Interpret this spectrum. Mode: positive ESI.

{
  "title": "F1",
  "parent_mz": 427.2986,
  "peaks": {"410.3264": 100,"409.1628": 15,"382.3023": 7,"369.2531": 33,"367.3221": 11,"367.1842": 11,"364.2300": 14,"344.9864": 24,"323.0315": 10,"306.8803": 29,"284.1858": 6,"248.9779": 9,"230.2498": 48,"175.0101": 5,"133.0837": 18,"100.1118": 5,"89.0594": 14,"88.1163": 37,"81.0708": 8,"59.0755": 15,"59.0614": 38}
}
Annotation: By mass alone: 89.0594 C4H9O2+, 81.0708 C6H9+, 59.0614 C2H7N2+. RT = 0.9 min

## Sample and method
Species: Mus musculus
Study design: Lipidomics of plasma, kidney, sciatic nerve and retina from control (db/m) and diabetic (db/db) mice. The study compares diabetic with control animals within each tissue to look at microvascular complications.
Enos background: +/+
Material: retina
Genotype: db/db
Health: diabetic
Study: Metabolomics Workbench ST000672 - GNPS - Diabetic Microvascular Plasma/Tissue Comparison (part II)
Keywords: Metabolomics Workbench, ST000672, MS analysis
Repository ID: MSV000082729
